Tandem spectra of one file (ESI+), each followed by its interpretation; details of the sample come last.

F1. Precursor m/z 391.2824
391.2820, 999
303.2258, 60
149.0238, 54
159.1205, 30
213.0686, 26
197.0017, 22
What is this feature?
Ion formula probably C22H40NaO4+. A better scan would help confirm this. Elutes at 9.8 min.

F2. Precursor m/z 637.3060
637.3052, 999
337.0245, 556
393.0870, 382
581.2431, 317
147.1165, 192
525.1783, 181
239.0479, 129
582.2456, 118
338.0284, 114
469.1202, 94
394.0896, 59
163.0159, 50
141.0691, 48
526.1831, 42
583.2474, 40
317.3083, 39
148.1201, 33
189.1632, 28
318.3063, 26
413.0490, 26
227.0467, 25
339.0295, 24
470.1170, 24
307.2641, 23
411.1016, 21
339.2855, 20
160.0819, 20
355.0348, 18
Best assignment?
Ion formula probably C33H51O8P2+. Elutes at 9.8 min.
Assigned peaks: 141.0691: C11H9+ | 147.1165: C11H15+ | 163.0159: C5H8O4P+ | 189.1632: C14H21+ | 227.0467: C10H12O4P+ | 307.2641: C20H35O2+ | 393.0870: C15H23O8P2+ | 469.1202: C21H27O8P2+ | 525.1783: C25H35O8P2+ | 581.2431: C29H43O8P2+ loss of C4H8 | 637.3052: C33H51O8P2+ (precursor)
Structure candidates for C33H50O8P2 [M+H]+, most likely first: CC(C)(C)c1ccc(OP2(=O)OCC3(CO2)COP(=O)(Oc2ccc(C(C)(C)C)cc2C(C)(C)C)OC3)c(C(C)(C)C)c1, p=0.47 | something else, p=0.53

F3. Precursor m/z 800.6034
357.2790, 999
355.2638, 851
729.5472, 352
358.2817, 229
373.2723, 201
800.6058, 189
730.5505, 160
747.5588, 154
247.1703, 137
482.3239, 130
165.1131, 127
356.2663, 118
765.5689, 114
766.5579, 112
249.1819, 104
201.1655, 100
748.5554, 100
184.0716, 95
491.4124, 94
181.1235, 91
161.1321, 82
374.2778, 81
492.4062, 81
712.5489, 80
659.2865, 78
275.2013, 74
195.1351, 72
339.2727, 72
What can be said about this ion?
Tentatively CC(CCC(=O)O)C1CCC2C3C(O)CC4CC(OC(=O)CCC(C)C5CCC6C7C(O)CC8CC(O)CCC8(C)C7CC(O)C56C)CCC4(C)C3CCC12C or a related isomer (C48H78O8, [M+NH4]+). Likely class: Steroids and steroid derivatives. Elutes at 9.8 min.
Assigned peaks: 161.1321: C12H17+ | 165.1131: C7H17O4+ | 247.1703: C16H23O2+ | 275.2013: C18H27O2+ | 355.2638: C24H35O2+ | 357.2790: C24H37O2+ | 373.2723: C24H37O3+ | 492.4062: C30H54NO4+ | 712.5489: C44H74NO6+ loss of C4H8O2 | 729.5472: C48H73O5+ loss of H9NO3 | 747.5588: C48H75O6+ loss of 2 H2O + NH3 | 748.5554: C47H74NO6+ loss of CH8O2 | 765.5689: C48H77O7+ loss of H2O + NH3 | 766.5579: C47H76NO7+ loss of CH6O | 800.6058: C48H82NO8+ (precursor)
Structure candidates for C48H78O8 [M+NH4]+, most likely first: CC(CCC(=O)O)C1CCC2C3C(O)CC4CC(OC(=O)CCC(C)C5CCC6C7C(O)CC8CC(O)CCC8(C)C7CC(O)C56C)CCC4(C)C3CCC12C, p=0.19 | CC(CCC(=O)OC1CCC2(C)C(C1)CC(O)C1C2CC(O)C2(C)C(C(C)CCC(=O)O)CCC12)C1CCC2C3C(O)CC4CC(O)CCC4(C)C3CCC12C, p=0.14 | CC(CCC(=O)OC1CCC2(C)C(C1)CC(O)C1C2CC(O)C2(C)C(C(C)CCC(=O)O)CCC12)C1CCC2C3CCC4CC(O)CCC4(C)C3CC(O)C12C, p=0.13 | CC(CCC(=O)O)C1CCC2C3CC(OOC4CC5C6CCC(C(C)CCC(=O)O)C6(C)CCC5C5(C)CCC(O)CC45)C4CC(O)CCC4(C)C3CCC12C, p=0.03 | something else, p=0.51

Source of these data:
Species: Homo sapiens
Instrument: maXis
Study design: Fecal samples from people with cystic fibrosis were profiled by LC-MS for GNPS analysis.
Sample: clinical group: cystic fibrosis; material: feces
Dataset: CF Fecal study
